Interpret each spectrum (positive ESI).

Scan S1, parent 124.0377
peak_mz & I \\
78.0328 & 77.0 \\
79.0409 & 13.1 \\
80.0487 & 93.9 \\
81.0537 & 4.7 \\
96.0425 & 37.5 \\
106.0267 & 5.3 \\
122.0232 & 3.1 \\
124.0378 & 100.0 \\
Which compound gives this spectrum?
[M+H]+ of C6H5NO2, probably nicotinic acid, O=C(O)c1cccnc1. tR 0.3 min.
Ranked candidates for C6H5NO2 [M+H]+: nicotinic acid, O=C(O)c1cccnc1 (0.89) | none of these (0.11)
Peaks: 124.0378 = C6H6NO2+ precursor | 106.0267 = C6H4NO+ (loss of H2O) | 96.0425 = C5H6NO+ (loss of CO) | 80.0487 = C5H6N+ (loss of CO2) | 78.0328 = C5H4N+ (loss of CH2O2)

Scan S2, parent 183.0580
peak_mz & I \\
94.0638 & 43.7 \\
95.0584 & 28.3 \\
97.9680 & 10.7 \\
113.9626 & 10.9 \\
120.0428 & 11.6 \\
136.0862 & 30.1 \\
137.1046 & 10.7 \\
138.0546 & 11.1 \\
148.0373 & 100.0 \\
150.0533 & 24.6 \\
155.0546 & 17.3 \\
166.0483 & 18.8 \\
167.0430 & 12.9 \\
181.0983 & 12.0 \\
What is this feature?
No confident formula. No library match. tR 0.5 min.

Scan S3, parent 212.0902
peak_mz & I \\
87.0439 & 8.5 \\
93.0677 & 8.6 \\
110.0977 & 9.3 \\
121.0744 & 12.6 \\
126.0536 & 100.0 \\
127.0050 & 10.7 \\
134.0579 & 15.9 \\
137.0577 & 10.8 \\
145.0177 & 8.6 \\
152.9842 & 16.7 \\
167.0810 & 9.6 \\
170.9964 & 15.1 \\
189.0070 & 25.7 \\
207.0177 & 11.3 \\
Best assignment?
C10H14NO4+; most likely C10H13NO4 as [M+H]+. No structure assigned. A better scan would help confirm this. tR 0.5 min.
Peaks: 137.0577 = C8H9O2+ (loss of C2H5NO2) | 134.0579 = C8H8NO+ (loss of C2H6O3) | 126.0536 = C6H8NO2+ (loss of C4H6O2) | 93.0677 = C7H9+ (loss of C3H5NO4) | 87.0439 = C4H7O2+ (loss of C6H7NO2)

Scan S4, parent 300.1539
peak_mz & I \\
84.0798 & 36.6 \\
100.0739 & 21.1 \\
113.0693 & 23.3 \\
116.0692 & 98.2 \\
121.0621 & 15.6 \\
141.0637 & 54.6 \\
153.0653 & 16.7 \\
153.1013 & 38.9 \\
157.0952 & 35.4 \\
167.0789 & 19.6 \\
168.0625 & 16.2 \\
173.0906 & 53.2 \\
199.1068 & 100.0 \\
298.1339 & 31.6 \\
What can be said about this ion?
C13H22N3O5+; most likely C13H21N3O5 as [M+H]+. No structure assigned. A better scan would help confirm this. tR 0.4 min.
Ranked candidates: Thr-Thr-Pro, CC(O)C(N)C(=O)NC(C(=O)N1CCCC1C(=O)O)C(C)O as [M+H-H2O]+ (0.12) | CC=C(N)C(=O)NC(C(=O)N1CCCC1C(=O)O)C(C)O as [M+H]+ (in silico) (0.03) | none of these (0.85)
Peaks: 199.1068 = C9H15N2O3+ (loss of C4H7NO2) | 173.0906 = C7H13N2O3+ (loss of C6H9NO2) | 168.0625 = C8H10NO3+ (loss of C5H12N2O2) | 167.0789 = C8H11N2O2+ (loss of C5H11NO3) | 157.0952 = C7H13N2O2+ (loss of C6H9NO3) | 153.1013 = C8H13N2O+ (loss of C5H9NO4) | 153.0653 = C7H9N2O2+ (loss of C6H13NO3) | 141.0637 = C6H9N2O2+ (loss of C7H13NO3) | 116.0692 = C5H10NO2+ (loss of C8H12N2O3) | 113.0693 = C5H9N2O+ (loss of C8H13NO4) | 100.0739 = C5H10NO+ | 84.0798 = C5H10N+

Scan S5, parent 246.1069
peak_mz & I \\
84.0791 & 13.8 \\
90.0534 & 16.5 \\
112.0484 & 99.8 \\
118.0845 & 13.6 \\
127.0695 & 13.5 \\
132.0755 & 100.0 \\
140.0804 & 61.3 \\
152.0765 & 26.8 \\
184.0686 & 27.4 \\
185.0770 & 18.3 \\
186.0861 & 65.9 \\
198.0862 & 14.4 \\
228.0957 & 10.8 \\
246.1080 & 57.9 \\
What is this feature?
Losses from the precursor: H2O to 228.0957. Candidate ion formulas, none certain: C9H16N3O5+ 0.67. Top candidate: [M+H]+ of C9H15N3O5. If C9H16N3O5+: main product ions: 228.0957 C9H14N3O4+, 198.0862 C8H12N3O3+, 186.0861 C7H12N3O3+, 184.0686 C7H10N3O3+, 140.0804 C6H10N3O+, 132.0755 C4H10N3O2+, 118.0845 C5H12NO2+, 112.0484 C4H6N3O+, 90.0534 C3H8NO2+, 84.0791 C5H10N+. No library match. tR 0.3 min.

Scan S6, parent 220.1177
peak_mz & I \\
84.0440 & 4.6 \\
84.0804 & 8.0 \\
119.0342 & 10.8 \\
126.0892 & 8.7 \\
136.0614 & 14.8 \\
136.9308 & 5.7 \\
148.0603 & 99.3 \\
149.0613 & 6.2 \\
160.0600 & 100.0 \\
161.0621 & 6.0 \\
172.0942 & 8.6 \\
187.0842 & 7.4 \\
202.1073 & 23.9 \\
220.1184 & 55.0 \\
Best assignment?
[M+H]+ of C10H13N5O; a weak lead is Zeatin, CC(=CCNc1nc[nH]c2ncnc1-2)CO or something close to it. tR 0.3 min.
Ranked candidates for C10H13N5O [M+H]+: Zeatin, CC(=CCNc1nc[nH]c2ncnc1-2)CO (0.49) | CC1(C)OC1CNc1ncnc2nc[nH]c12 (in silico) (0.07) | 3-ethyl-1-(7H-purin-6-yl)azetidin-3-ol, CCC1(O)CN(c2ncnc3nc[nH]c23)C1 (0.04) | none of these (0.40)
Peaks: 220.1184 = C10H14N5O+ precursor | 202.1073 = C10H12N5+ (loss of H2O) | 160.0600 = C7H6N5+ (loss of C3H8O) | 148.0603 = C6H6N5+ (loss of C4H8O) | 136.0614 = C5H6N5+ (loss of C5H8O) | 126.0892 = C7H12NO+ (loss of C3H2N4) | 119.0342 = C5H3N4+ (loss of C5H11NO) | 84.0804 = C5H10N+ (loss of C5H4N4O) | 84.0440 = C4H6NO+ (loss of C6H8N4)

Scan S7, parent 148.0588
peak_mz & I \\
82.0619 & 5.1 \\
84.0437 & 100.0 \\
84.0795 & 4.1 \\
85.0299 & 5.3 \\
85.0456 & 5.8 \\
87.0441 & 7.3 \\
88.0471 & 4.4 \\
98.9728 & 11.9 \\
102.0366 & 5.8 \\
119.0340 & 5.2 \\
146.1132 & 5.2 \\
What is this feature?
C5H10NO4+; most likely C5H9NO4 as [M+H]+. No structure assigned. A better scan would help confirm this. tR 0.3 min.
Ranked candidates for C5H9NO4 [M+H]+: glutamic acid, NC(CCC(=O)O)C(=O)O (0.48) | none of these (0.52)
Peaks: 119.0340 = C4H7O4+ (loss of CH3N) | 87.0441 = C4H7O2+ (loss of CH3NO2) | 84.0437 = C4H6NO+ (loss of CH2O2 + H2O)

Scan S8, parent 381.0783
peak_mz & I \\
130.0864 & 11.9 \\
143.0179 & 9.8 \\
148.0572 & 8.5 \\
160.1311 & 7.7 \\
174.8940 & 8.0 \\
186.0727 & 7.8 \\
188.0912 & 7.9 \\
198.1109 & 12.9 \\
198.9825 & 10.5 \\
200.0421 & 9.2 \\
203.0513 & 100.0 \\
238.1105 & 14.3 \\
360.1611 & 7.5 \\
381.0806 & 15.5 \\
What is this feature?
By mass alone: 130.0864 C6H12NO2+. Candidate ion formulas, none certain: C13H21N2O7S2+ 0.09. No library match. tR 0.2 min.

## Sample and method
Organism: Homo sapiens
MS platform: maXis
Preparation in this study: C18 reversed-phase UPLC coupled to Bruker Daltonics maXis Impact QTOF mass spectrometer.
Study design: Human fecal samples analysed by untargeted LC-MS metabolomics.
Material: feces
Method: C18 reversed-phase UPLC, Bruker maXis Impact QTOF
Dataset: ONR - Human- QTOF
Accession: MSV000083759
